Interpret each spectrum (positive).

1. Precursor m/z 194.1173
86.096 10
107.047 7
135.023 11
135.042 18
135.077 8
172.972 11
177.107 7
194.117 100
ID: C11H16NO2+; most likely C11H15NO2 as [M+H]+. No structure assigned. It comes off at 570 s.

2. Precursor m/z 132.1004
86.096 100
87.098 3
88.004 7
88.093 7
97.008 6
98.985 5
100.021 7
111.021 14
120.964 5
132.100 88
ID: [M+H]+ of C6H13NO2; a weak lead is Leucine, CC(C)CC(N)C(=O)O or something close to it. A better scan would help confirm this. (p = 0.54). It comes off at 571 s.
Possible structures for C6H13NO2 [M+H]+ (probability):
- 54% Leucine, CC(C)CC(N)C(=O)O
- 5% Isoleucine, CCC(C)C(N)C(=O)O
- 41% none of these
Peaks:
- 86.096 = C5H12N+ (CH2O2 lost)
- 132.100 = C6H14NO2+ (precursor)

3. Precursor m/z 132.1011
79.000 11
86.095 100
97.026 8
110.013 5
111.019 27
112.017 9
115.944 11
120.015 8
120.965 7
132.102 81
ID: [M+H]+ of C6H13NO2; a weak lead is Leucine, CC(C)CC(N)C(=O)O or something close to it. A better scan would help confirm this. (p = 0.53). It comes off at 572 s.
Possible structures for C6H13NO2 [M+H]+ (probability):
- 53% Leucine, CC(C)CC(N)C(=O)O
- 8% Isoleucine, CCC(C)C(N)C(=O)O
- 39% none of these
Peaks:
- 86.095 = C5H12N+ (CH2O2 lost)
- 132.102 = C6H14NO2+ (precursor)

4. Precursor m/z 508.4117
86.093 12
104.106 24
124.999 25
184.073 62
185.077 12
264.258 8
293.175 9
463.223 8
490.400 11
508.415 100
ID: Precursor loses H2O to 490.400. Small ions: 104.106 C5H14NO+. Often a marker: 104.106 (choline); isomers are possible. Tentative formulas, best first: C27H59NO5P+, score 0.19. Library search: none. It comes off at 575 s.

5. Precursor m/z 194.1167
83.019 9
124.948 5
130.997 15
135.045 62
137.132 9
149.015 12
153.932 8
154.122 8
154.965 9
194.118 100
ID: Ion formula probably C11H16NO2+. It comes off at 575 s.

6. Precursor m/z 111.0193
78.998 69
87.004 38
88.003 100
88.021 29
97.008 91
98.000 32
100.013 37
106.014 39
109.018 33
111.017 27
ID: No formula scored well. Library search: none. It comes off at 576 s.

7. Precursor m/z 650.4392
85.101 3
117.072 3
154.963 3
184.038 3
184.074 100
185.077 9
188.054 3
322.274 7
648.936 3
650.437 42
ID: A weak lead: PC 25:1;O, C33H64NO9P, [M+H]+. (p = 0.51). It comes off at 578 s.
Peaks:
- 322.274 = C20H36NO2+
- 650.437 = C33H65NO9P+ (precursor)

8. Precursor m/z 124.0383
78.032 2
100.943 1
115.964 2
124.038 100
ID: Ion formula probably C6H6NO2+. It comes off at 579 s.

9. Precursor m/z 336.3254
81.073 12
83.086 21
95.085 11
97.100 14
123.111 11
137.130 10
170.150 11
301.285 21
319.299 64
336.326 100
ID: Probably FA 22:2 amide, C22H41NO, as [M+H]+. (p = 0.75). It comes off at 582 s.
Peaks:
- 83.086 = C6H11+
- 95.085 = C7H11+
- 97.100 = C7H13+
- 301.285 = C22H37+ (H2O + NH3 lost)
- 319.299 = C22H39O+ (NH3 lost)
- 336.326 = C22H42NO+ (precursor)

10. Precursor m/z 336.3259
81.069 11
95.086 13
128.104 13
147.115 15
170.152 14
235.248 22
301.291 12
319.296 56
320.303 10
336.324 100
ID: Ion formula probably C22H42NO+. (p = 0.59). It comes off at 583 s.
Peaks:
- 81.069 = C6H9+
- 95.086 = C7H11+
- 147.115 = C11H15+
- 170.152 = C10H20NO+
- 319.296 = C22H39O+ (NH3 lost)
- 336.324 = C22H42NO+ (precursor)

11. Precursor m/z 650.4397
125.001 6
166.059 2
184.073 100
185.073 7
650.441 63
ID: A weak lead: PC 25:1;O, C33H64NO9P, [M+H]+. (p = 0.54). It comes off at 583 s.

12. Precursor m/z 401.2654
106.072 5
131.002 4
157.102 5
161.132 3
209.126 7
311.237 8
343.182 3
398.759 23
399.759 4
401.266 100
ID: Ion formula probably C23H38NaO4+. This ion alone may not settle the call. It comes off at 583 s.

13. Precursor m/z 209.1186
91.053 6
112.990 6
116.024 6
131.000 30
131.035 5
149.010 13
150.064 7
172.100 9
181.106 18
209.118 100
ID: No formula scored well. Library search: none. It comes off at 584 s.

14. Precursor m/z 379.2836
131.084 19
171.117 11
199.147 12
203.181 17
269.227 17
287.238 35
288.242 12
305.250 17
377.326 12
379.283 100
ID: Ion formula probably C23H39O4+. A better scan would help confirm this. It comes off at 584 s.

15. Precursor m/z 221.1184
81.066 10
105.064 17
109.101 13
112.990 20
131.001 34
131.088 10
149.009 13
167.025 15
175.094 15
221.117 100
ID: Small ions: 109.101 C8H13+. No formula scored well. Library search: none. It comes off at 585 s.

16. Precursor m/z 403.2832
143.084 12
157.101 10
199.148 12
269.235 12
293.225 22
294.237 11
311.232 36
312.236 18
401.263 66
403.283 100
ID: Ion formula probably C25H39O4+. It comes off at 585 s.

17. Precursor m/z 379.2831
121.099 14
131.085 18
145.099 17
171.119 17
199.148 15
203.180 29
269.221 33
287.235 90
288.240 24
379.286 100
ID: Small ions: 131.085 C10H11+. No formula scored well. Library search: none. It comes off at 587 s.

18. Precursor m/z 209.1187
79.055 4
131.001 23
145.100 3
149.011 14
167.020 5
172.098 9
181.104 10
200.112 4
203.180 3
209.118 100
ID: Small ions: 79.055 C6H7+. No formula scored well. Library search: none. It comes off at 588 s.

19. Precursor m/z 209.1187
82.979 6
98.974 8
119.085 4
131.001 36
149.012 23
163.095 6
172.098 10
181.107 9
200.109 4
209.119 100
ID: Small ions: 119.085 C9H11+. No formula scored well. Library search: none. It comes off at 590 s.

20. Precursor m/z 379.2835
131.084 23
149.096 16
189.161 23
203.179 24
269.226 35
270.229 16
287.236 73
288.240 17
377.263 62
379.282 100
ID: A weak lead: MG 20:4, C23H38O4, [M+H]+. (p = 0.55). It comes off at 591 s.
Peaks:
- 131.084 = C10H11+
- 149.096 = C10H13O+
- 189.161 = C14H21+
- 203.179 = C15H23+
- 269.226 = C20H29+
- 287.236 = C20H31O+ (C3H8O3 lost)
- 379.282 = C23H39O4+ (precursor)

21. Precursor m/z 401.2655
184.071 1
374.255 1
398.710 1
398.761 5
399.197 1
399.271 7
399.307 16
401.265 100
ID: Ion formula C23H38NaO4+; adduct and structure open. This ion alone may not settle the call. It comes off at 592 s.

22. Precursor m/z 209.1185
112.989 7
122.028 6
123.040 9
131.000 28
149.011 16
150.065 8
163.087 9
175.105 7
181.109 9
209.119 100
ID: No formula scored well. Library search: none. It comes off at 592 s.

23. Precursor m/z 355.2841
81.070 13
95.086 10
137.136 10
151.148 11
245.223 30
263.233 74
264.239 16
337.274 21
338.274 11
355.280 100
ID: Ion formula C21H39O4+; adduct and structure open. It comes off at 592 s.

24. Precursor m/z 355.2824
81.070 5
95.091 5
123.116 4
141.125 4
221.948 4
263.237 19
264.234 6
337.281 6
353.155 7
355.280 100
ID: Ion formula probably C21H39O4+. It comes off at 593 s.

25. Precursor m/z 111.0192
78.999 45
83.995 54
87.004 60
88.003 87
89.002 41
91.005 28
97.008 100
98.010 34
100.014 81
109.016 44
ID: No formula scored well. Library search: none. It comes off at 594 s.

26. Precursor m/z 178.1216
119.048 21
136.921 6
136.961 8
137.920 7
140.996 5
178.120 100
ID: Ion formula probably C11H16NO+. It comes off at 595 s.

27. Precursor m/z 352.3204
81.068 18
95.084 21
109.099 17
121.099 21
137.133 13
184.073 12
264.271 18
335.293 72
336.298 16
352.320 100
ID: Ion formula probably C22H42NO2+. It comes off at 597 s.

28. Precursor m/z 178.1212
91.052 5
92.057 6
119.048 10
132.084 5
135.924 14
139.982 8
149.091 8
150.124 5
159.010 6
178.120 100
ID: Ion formula probably C11H16NO+. It comes off at 597 s.

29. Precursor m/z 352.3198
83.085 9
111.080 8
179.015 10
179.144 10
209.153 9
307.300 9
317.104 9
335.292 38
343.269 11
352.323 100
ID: Precursor loses NH3 to 335.292. Tentative formulas, best first: C22H42NO2+, score 0.81. Top candidate: [M+H]+ of C22H41NO2. If C22H42NO2+: peaks explained: 335.292 C22H39O2+, 307.300 C21H39O+, 209.153 C13H21O2+, 179.144 C12H19O+, 111.080 C7H11O+, 83.085 C6H11+. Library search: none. It comes off at 599 s.

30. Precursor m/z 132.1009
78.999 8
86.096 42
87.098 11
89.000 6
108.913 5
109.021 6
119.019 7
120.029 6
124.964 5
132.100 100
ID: Ion formula C6H14NO2+; adduct and structure open. A better scan would help confirm this. It comes off at 602 s.

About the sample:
Organism or sample type: Mus musculus
MS platform: Bruker impact HD (Q-TOF)
Study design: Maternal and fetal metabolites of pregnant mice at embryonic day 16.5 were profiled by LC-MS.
Time: embryonic day 16.5
Title: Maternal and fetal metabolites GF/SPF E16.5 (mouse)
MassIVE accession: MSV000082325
